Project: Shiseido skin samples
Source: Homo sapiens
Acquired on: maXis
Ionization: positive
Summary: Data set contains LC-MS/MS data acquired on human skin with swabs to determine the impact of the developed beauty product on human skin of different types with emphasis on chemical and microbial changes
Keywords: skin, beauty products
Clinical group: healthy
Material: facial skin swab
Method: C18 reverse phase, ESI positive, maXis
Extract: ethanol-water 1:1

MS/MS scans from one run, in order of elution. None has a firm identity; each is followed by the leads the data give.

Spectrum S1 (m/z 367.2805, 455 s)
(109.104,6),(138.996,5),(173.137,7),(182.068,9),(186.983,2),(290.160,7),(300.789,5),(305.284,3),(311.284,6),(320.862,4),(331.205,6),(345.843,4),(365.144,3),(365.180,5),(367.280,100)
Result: Best ion formula, uncertain: C20H40NaO4+. Another ion of the same compound would help confirm this.

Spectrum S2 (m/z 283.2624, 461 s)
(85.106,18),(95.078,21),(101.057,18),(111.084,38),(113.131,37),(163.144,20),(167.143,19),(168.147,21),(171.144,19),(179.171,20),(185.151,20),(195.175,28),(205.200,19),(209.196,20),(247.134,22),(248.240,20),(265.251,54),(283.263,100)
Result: Neutral losses: H2O to 265.251. Assigned ions: 265.251 C18H33O+, 113.131 C8H17+. C18H35O2+; most likely C18H34O2 as [M+H]+. No structure assigned. Some main peaks are unassigned, so the spectrum may be mixed.

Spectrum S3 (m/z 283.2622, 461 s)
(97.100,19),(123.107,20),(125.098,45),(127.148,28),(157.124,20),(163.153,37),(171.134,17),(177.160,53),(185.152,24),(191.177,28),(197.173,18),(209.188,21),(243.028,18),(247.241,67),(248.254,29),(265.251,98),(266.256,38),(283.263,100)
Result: Neutral losses: H2O to 265.251, 2 H2O to 247.241. Assigned ions: 265.251 C18H33O+, 247.241 C18H31+. The ion is C18H35O2+.

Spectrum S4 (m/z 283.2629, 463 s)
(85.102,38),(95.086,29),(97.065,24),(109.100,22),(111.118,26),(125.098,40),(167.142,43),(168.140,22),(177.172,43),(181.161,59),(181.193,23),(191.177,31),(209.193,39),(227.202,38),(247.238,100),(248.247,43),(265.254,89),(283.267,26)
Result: Neutral losses: H2O to 265.254, C4H8 to 227.202. Assigned ions: 265.254 C18H33O+, 167.142 C11H19O+, 125.098 C8H13O+. The ion is C18H35O2+.

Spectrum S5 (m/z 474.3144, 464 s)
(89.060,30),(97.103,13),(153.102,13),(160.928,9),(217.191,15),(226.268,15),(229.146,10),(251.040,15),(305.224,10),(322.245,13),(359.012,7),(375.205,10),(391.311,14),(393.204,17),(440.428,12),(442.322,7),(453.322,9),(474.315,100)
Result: Fragments with one fitting formula: 97.103 C7H13+, 89.060 C4H9O2+. Formula: undetermined. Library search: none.

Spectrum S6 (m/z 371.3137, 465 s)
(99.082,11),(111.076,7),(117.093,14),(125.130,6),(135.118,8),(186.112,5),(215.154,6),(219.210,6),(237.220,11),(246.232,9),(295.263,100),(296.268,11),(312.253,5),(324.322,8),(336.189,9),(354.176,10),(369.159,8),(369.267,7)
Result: Fragments with one fitting formula: 135.118 C10H15+, 117.093 C6H13O2+, 99.082 C6H11O+. Tentative formulas, best first: C22H43O4+, score 0.29. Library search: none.

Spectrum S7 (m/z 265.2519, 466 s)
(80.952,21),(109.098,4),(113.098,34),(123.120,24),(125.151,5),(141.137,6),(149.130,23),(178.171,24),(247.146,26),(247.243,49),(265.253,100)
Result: Neutral losses: H2O to 247.243. The ion is C18H33O+. This scan alone may not settle the call. (p = 0.93)

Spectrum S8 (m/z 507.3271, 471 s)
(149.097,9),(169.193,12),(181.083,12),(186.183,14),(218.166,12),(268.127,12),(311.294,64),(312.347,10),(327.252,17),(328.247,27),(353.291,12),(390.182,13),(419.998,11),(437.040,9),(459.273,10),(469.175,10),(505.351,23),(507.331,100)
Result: Best ion formula, uncertain: C27H48NaO7+. This scan alone may not settle the call.

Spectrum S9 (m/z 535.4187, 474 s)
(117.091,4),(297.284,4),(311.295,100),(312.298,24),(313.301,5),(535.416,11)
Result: C29H59O8+; most likely C29H58O8 as [M+H]+. No structure assigned. (p = 0.80).
Candidates for C29H58O8 [M+H]+, with the chance of each: CCCCCCCCCCCCCCCCCC(=O)OCCOCC(O)COCCOCCOCCO (in silico), p=15%; something else, p=85%

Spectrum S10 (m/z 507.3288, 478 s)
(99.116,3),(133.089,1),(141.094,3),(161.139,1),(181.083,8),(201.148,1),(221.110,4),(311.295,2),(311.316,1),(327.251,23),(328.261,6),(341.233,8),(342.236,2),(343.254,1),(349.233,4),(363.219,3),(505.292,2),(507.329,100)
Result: Main product ions: 349.233 C19H34NaO4+, 311.295 C20H39O2+, 181.083 C8H14NaO3+, 99.116 C7H15+. Best ion formula, uncertain: C27H48NaO7+. (p = 0.78)

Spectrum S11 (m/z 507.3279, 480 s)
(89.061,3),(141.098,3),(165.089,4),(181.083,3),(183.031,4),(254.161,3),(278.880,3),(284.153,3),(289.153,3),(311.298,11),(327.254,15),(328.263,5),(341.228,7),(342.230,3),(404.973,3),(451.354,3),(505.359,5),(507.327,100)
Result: Best ion formula, uncertain: C27H48NaO7+. This scan alone may not settle the call. (p = 0.76)

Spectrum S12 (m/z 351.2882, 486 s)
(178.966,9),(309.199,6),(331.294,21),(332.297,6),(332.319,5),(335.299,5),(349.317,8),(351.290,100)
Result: The ion is C20H40NaO3+. Another ion of the same compound would help confirm this.

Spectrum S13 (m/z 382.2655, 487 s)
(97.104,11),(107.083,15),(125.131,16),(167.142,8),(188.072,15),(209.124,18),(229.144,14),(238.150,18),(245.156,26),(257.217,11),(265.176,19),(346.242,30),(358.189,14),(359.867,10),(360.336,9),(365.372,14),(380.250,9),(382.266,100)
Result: Neutral losses: 2 H2O to 346.242. Fragments with one fitting formula: 125.131 C9H17+. Formula: undetermined. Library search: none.

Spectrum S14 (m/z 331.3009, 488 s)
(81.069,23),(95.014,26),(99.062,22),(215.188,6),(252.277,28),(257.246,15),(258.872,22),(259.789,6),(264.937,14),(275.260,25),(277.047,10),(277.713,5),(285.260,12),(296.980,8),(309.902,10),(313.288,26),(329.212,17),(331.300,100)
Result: Neutral losses: H2O to 313.288, C2H6O to 285.260. Formula: undetermined. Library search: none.

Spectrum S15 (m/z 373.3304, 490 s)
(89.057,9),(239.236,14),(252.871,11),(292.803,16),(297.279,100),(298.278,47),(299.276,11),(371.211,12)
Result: Best ion formula, uncertain: C22H45O4+. This scan alone may not settle the call. (p = 0.69)

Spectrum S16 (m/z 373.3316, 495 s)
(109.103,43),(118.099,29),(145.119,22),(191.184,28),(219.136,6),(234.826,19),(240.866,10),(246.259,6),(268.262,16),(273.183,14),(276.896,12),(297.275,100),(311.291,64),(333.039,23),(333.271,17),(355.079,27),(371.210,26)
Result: The ion is C22H45O4+. This scan alone may not settle the call. Some main peaks are unassigned, so the spectrum may be mixed.

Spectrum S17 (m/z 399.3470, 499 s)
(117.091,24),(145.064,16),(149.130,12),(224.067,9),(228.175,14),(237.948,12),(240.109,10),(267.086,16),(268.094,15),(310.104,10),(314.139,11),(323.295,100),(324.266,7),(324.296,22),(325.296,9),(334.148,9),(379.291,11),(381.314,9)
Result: Assigned ions: 323.295 C21H39O2+, 117.091 C6H13O2+. C24H47O4+; most likely C24H46O4 as [M+H]+. No structure assigned.

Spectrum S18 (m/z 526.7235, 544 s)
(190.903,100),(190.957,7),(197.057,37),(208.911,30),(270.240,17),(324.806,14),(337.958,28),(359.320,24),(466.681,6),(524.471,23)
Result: Reads as inorganic or metal-containing ion. This scan alone may not settle the call. (p = 0.72)

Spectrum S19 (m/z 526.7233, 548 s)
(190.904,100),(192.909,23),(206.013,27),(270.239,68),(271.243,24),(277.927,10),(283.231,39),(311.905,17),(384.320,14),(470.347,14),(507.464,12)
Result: Reads as inorganic or metal-containing ion. This scan alone may not settle the call. (p = 0.67)

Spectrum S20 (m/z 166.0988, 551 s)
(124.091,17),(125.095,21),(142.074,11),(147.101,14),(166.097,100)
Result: Best ion formula, uncertain: C8H12N3O+. This scan alone may not settle the call.

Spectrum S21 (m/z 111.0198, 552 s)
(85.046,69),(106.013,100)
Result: Best ion formula, uncertain: C2H8O3P+. This scan alone may not settle the call.

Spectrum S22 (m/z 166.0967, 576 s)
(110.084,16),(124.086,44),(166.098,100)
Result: Neutral losses: C2H2O to 124.086. C8H12N3O+; most likely C8H11N3O as [M+H]+. No structure assigned. This scan alone may not settle the call. (p = 0.88)

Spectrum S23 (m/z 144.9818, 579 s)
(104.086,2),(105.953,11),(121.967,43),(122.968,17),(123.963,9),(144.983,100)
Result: Best ion formula, uncertain: C2H7ClO3P+.

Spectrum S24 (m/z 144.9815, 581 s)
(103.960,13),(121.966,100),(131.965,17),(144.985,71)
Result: Reads as inorganic or metal-containing ion. (p = 0.80)

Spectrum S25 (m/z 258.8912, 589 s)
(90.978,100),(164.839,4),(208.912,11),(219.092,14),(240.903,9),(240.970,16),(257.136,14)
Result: Likely salt cluster ion: CH5O4Cl2Na3K+. This scan alone may not settle the call. (p = 0.93)
